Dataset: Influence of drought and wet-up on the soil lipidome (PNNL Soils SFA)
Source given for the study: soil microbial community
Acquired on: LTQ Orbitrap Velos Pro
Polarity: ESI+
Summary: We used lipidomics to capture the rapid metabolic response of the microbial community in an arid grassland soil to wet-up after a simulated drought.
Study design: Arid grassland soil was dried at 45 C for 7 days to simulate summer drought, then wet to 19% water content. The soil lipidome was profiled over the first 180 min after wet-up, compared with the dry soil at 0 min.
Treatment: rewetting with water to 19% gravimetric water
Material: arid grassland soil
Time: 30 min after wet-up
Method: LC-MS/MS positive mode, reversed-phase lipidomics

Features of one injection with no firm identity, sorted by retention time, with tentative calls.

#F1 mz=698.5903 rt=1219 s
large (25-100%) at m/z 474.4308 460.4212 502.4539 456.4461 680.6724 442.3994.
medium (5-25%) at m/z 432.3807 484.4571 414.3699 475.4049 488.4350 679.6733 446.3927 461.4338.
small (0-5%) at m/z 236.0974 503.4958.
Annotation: The ion is C41H80NO7+. This scan alone may not settle the call.

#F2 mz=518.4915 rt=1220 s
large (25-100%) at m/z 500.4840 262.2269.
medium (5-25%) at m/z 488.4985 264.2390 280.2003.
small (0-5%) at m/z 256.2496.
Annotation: The ion is C34H64NO2+. This scan alone may not settle the call.

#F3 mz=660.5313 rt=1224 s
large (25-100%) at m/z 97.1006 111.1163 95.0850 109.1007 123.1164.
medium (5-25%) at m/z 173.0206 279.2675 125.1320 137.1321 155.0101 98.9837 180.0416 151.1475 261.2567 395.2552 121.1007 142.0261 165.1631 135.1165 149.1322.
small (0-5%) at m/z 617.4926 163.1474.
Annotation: A weak lead: PE O-32:2, C37H74NO6P, [M+H]+.
Fragment ions: 95.0850 = C7H11+; 97.1006 = C7H13+; 98.9837 = H4O4P+; 109.1007 = C8H13+; 111.1163 = C8H15+; 121.1007 = C9H13+; 123.1164 = C9H15+; 125.1320 = C9H17+; 135.1165 = C10H15+; 137.1321 = C10H17+; 142.0261 = C2H9NO4P+; 149.1322 = C11H17+; 151.1475 = C11H19+; 155.0101 = C3H8O5P+; 163.1474 = C12H19+; 165.1631 = C12H21+; 173.0206 = C3H10O6P+; 180.0416 = C5H11NO4P+; 261.2567 = C19H33+; 279.2675 = C19H35O+; 395.2552 = C19H40O6P+

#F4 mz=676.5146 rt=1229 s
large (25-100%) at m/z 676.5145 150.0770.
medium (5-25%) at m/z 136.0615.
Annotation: Likely inorganic or metal-containing ion. This scan alone may not settle the call.

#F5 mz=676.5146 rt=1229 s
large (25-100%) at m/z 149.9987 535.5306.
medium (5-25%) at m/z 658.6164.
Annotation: Likely inorganic or metal-containing ion. This scan alone may not settle the call.

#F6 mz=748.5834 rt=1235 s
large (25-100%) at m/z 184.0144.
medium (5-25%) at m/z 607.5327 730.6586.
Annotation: Tentative composition C41H83NO8P+.
Fragment ions: 184.0144 = C7H7NO3P+

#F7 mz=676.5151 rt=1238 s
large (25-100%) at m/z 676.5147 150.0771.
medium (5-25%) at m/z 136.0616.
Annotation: Likely inorganic or metal-containing ion. This scan alone may not settle the call.

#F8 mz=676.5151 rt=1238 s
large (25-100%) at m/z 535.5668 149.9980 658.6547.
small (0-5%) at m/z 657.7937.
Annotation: Likely inorganic or metal-containing ion. This scan alone may not settle the call.

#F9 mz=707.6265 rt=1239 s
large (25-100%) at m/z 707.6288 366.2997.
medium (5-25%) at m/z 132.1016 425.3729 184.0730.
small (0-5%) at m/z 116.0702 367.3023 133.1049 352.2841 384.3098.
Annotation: Candidate ion formulas, none certain: C43H83N2O5+ 0.62. Under C43H83N2O5+: assigned ions: 425.3729 C25H49N2O3+, 384.3098 C22H42NO4+, 366.2997 C22H40NO3+, 352.2841 C21H38NO3+, 132.1016 C6H14NO2+, 116.0702 C5H10NO2+.

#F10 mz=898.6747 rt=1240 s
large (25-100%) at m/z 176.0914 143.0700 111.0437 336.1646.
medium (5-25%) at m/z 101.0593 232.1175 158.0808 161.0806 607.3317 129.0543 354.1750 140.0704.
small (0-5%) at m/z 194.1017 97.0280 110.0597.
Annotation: By mass alone: 158.0808 C7H12NO3+, 143.0700 C7H11O3+, 140.0704 C7H10NO2+, 129.0543 C6H9O3+, 111.0437 C6H7O2+, 101.0593 C5H9O2+.

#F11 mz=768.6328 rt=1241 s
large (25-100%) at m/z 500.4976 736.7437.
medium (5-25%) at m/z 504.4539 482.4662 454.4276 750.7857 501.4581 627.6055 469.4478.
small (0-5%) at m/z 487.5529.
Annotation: Tentative composition C45H86NO8+. This scan alone may not settle the call.

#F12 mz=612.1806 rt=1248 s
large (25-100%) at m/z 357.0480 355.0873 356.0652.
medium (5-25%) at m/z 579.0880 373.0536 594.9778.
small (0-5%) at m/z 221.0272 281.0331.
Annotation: Likely siloxane background ion. This scan alone may not settle the call.

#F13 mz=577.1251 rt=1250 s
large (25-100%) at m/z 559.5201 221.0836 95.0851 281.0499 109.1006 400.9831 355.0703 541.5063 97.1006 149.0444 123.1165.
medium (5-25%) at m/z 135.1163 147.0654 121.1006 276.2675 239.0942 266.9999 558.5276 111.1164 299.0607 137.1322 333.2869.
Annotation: By mass alone: 137.1322 C10H17+, 135.1163 C10H15+, 123.1165 C9H15+, 121.1006 C9H13+, 111.1164 C8H15+, 109.1006 C8H13+, 97.1006 C7H13+, 95.0851 C7H11+.

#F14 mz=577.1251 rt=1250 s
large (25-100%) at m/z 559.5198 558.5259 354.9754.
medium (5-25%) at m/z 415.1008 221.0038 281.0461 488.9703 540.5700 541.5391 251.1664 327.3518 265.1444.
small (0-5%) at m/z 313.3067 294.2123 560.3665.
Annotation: Likely siloxane background ion. This scan alone may not settle the call.

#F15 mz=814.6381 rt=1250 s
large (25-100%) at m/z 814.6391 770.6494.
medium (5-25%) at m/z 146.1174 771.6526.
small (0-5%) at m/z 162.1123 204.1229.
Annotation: Neutral losses: CO2 to 770.6494. By mass alone: 162.1123 C7H16NO3+, 146.1174 C7H16NO2+.

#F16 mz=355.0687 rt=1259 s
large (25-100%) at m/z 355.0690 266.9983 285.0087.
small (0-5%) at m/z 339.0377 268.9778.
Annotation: Likely siloxane background ion.

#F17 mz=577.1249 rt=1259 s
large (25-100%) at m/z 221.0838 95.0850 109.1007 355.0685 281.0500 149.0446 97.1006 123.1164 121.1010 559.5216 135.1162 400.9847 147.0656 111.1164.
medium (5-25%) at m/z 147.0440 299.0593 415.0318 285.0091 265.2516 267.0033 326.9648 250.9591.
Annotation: By mass alone: 135.1162 C10H15+, 123.1164 C9H15+, 121.1010 C9H13+, 111.1164 C8H15+, 109.1007 C8H13+, 97.1006 C7H13+, 95.0850 C7H11+.

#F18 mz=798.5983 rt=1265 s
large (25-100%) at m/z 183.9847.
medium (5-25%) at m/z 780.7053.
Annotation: Tentative composition C45H85NO8P+. This scan alone may not settle the call. Some main peaks are unassigned, so the spectrum may be mixed.

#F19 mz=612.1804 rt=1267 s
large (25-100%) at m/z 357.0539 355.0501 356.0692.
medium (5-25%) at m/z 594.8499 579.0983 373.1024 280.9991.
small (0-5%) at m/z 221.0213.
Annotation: Likely siloxane background ion. This scan alone may not settle the call.

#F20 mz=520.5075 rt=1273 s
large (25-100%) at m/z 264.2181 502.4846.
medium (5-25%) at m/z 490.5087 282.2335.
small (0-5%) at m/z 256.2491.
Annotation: The ion is C34H66NO2+. This scan alone may not settle the call. Some main peaks are unassigned, so the spectrum may be mixed.

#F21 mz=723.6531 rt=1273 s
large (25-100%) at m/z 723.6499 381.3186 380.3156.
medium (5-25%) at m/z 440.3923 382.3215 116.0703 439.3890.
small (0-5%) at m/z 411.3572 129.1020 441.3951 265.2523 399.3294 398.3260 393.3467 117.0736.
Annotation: By mass alone: 129.1020 C6H13N2O+, 116.0703 C5H10NO2+.

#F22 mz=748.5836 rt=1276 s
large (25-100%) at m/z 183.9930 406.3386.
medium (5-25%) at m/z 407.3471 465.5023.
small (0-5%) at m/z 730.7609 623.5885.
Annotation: The ion is C41H83NO8P+. This scan alone may not settle the call.
